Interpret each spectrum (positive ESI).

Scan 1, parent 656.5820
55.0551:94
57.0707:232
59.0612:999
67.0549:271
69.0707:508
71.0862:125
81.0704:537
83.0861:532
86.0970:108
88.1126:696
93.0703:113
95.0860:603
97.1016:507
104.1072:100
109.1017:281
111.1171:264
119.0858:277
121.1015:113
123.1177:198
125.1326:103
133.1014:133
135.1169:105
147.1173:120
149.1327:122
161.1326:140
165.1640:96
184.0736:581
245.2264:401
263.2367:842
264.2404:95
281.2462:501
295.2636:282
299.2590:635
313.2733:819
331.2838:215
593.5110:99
By mass alone: 165.1640 C12H21+, 161.1326 C12H17+, 149.1327 C11H17+, 147.1173 C11H15+, 135.1169 C10H15+, 133.1014 C10H13+, 125.1326 C9H17+, 123.1177 C9H15+, 121.1015 C9H13+, 119.0858 C9H11+, 111.1171 C8H15+, 109.1017 C8H13+, 104.1072 C5H14NO+, 97.1016 C7H13+, 95.0860 C7H11+, 93.0703 C7H9+, 88.1126 C5H14N+, 86.0970 C5H12N+, 83.0861 C6H11+, 81.0704 C6H9+, 71.0862 C5H11+, 69.0707 C5H9+, 67.0549 C5H7+, 59.0612 C2H7N2+, 57.0707 C4H9+, 55.0551 C4H7+. Retention time: 322 s.

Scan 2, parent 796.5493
59.0612:34
60.0816:34
86.0970:183 <C5H12N+>
125.0000:92 <C2H6O4P+>
184.0733:999
185.0769:34
264.2684:41 <C18H34N+>
646.4065:31
796.5489:128 <C44H79NO9P+ (precursor)>
C44H79NO9P+; most likely C44H78NO9P as [M+H]+. No structure assigned. Likely class: Glycerophospholipids. Retention time: 317 s.

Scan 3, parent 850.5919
60.0816:36
71.0736:20
86.0971:223 <C5H12N+>
104.1074:21
125.0001:104 <C2H6O4P+>
146.9818:38
184.0734:999
185.0771:55
666.5117:23
667.5238:40 <C43H72O3P+>
832.5858:65 <C48H83NO8P+>
833.5863:21
850.5905:55 <C48H85NO9P+ (precursor)>
A weak lead: PC 40:6;O, C48H84NO9P, [M+H]+. Retention time: 332 s.

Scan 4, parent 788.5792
60.0816:38
86.0971:171 <C5H12N+>
125.0001:110 <C2H6O4P+>
184.0734:999
185.0766:34
756.5543:143 <C42H79NO8P+>
757.5576:44
Ion formula probably C43H83NO9P+. Retention time: 339 s.

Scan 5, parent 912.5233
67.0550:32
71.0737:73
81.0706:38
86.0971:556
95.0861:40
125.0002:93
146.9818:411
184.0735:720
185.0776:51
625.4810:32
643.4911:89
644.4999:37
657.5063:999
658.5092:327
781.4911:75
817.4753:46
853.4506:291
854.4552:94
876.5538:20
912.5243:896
Neutral losses: C3H9N to 853.4506. By mass alone: 86.0971 C5H12N+. Retention time: 320 s.

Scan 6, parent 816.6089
60.0816:29
86.0970:161 <C5H12N+>
125.0001:90 <C2H6O4P+>
184.0734:999
185.0770:31
756.5536:150 <C42H79NO8P+>
757.5579:43
Ion formula probably C45H87NO9P+. Retention time: 335 s.

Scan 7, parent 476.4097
57.0707:73 <C4H9+>
69.0706:44 <C5H9+>
71.0863:115 <C5H11+>
81.0705:45 <C6H9+>
83.0861:45 <C6H11+>
85.1018:70 <C6H13+>
95.0861:51 <C7H11+>
97.1017:34
109.1016:31
111.1171:22
137.0597:43 <C8H9O2+>
151.0754:185 <C9H11O2+>
161.0596:27
165.0546:86 <C9H9O3+>
165.0910:71 <C10H13O2+>
167.0702:710 <C9H11O3+>
168.0736:39
175.0755:30
177.0909:45 <C11H13O2+>
179.0703:58 <C10H11O3+>
179.1064:31
181.0858:39
189.0910:51 <C12H13O2+>
193.0861:91 <C11H13O3+>
203.1067:49 <C13H15O2+>
207.1016:101 <C12H15O3+>
217.1224:36
221.1169:51 <C13H17O3+>
235.1326:25
413.3416:30
431.3520:999 <C28H47O3+>
432.3553:206
Ion formula probably C30H54NO3+. The call may need more than this one scan. Retention time: 325 s.

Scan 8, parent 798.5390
60.0815:30
86.0971:162 <C5H12N+>
125.0001:104
184.0734:999
185.0768:35
798.5408:133 <C42H82KNO8P+ (precursor)>
A weak lead: PC 34:1, C42H82NO8P, [M+K]+. This ion alone may not settle the call. Retention time: 341 s.

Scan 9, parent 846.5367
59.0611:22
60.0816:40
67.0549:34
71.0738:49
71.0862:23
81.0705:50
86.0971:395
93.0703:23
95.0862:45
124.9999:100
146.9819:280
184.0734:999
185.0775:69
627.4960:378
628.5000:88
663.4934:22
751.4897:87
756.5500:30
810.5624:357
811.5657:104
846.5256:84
Neutral losses: HCl to 810.5624. By mass alone: 86.0971 C5H12N+. Retention time: 328 s.

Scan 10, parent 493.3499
57.0707:260 <C4H9+>
59.0613:52
67.0550:16 <C5H7+>
69.0708:7
71.0863:117 <C5H11+>
72.0897:7
74.0971:8
81.0707:12 <C6H9+>
85.1018:179 <C6H13+>
86.1049:12
88.1129:11
91.9302:9
99.1174:12 <C7H15+>
102.1283:200
103.1314:13
109.1016:42 <C8H13+>
127.1120:159 <C8H15O+>
128.1152:8
141.1640:44 <C10H21+>
149.0235:144 <C8H5O3+>
150.0271:15
167.0341:11 <C8H7O4+>
184.0734:13
294.3383:8
307.1906:10
327.2530:159
328.2558:9
349.2357:115 <C19H34NaO4+>
350.2412:13
359.1249:8
375.2448:8
399.9496:8
447.3494:12
448.3598:9
473.0114:8
493.3499:999 <C27H50NaO6+ (precursor)>
Ion formula probably C27H50NaO6+. Retention time: 317 s.

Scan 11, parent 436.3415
57.0707:80 <C4H9+>
69.0706:26
71.0863:161 <C5H11+>
81.0705:26
95.0858:26
113.1329:33
149.0234:999 <C8H5O3+>
150.0270:36
167.0339:172 <C8H7O4+>
279.1591:47 <C16H23O4+>
319.3001:30
351.3261:30
C26H46NO4+; most likely C26H42O4 as [M+NH4]+. No structure assigned. Likely class: Benzene and substituted derivatives. Retention time: 326 s.
Possible structures for C26H42O4 [M+NH4]+ (probability): Dinonyl phthalate, CCCCCCCCCOC(=O)c1ccccc1C(=O)OCCCCCCCCC (11%) | Octyl decyl phthalate, CCCCCCCCCCOC(=O)c1ccccc1C(=O)OCCCCCCCC (5%) | 1-O-heptyl 2-O-undecyl benzene-1,2-dicarboxylate, CCCCCCCCCCCOC(=O)c1ccccc1C(=O)OCCCCCCC (4%) | bis(2-ethylheptyl) benzene-1,2-dicarboxylate, CCCCCC(CC)COC(=O)c1ccccc1C(=O)OCC(CC)CCCCC (3%) | none of these (77%)

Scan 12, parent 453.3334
187.0367:999 <C9H8NaO3+>
188.0400:62
453.3340:759 <C28H46NaO3+ (precursor)>
Ion formula probably C28H46NaO3+. Retention time: 327 s.
Possible structures for C28H46O3 [M+Na]+ (probability): Cc1c(O)cc2c(c1C=O)OC(C)(CCCC(C)CCCC(C)CCCC(C)C)CC2 (11%) | Cc1cc(O)c(C=O)c2c1OC(C)(CCCC(C)CCCC(C)CCCC(C)C)CC2 (10%) | CC(=O)c1c(O)ccc2c1OC(C)(CCCC(C)CCCC(C)CCCC(C)C)CC2 (6%) | CC(=O)c1cc2c(cc1O)OC(C)(CCCC(C)CCCC(C)CCCC(C)C)CC2 (4%) | none of these (69%)

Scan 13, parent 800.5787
60.0816:38
86.0970:188 <C5H12N+>
125.0000:98 <C2H6O4P+>
184.0733:999
185.0770:39
800.5798:166 <C44H83NO9P+ (precursor)>
Ion formula probably C44H83NO9P+. Likely class: Glycerophospholipids. Retention time: 327 s.

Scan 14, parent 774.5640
60.0816:32
86.0971:174 <C5H12N+>
125.0001:94 <C2H6O4P+>
184.0734:999
185.0770:35
742.5359:52
774.5639:118 <C42H81NO9P+ (precursor)>
C42H81NO9P+; most likely C42H80NO9P as [M+H]+. No structure assigned. Likely class: Glycerophospholipids. Retention time: 324 s.

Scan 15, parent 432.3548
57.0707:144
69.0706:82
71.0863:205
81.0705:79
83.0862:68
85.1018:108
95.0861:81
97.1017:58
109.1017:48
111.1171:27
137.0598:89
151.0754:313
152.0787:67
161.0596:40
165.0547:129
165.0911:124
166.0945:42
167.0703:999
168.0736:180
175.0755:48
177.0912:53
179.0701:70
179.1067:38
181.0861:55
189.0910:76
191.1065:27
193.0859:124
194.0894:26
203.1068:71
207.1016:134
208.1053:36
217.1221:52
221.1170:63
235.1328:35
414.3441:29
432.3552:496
The ion is C28H47O3+. What was isolated is the M+1 isotope of that ion. Retention time: 324 s.

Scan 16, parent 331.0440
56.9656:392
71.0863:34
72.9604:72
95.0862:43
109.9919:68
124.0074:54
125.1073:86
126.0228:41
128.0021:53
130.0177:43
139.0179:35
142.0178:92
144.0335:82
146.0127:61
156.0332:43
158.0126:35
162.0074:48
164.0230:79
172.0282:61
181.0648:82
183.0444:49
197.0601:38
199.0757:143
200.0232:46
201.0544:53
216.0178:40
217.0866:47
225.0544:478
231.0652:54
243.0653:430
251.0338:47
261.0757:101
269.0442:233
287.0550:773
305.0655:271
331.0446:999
Neutral losses: CO2 to 287.0550. By mass alone: 125.1073 C7H13N2+, 95.0862 C7H11+. Candidate ion formulas, none certain: C11H12ClN4O6+, score 0.09. Retention time: 339 s.

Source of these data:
Organism: Homo sapiens
Study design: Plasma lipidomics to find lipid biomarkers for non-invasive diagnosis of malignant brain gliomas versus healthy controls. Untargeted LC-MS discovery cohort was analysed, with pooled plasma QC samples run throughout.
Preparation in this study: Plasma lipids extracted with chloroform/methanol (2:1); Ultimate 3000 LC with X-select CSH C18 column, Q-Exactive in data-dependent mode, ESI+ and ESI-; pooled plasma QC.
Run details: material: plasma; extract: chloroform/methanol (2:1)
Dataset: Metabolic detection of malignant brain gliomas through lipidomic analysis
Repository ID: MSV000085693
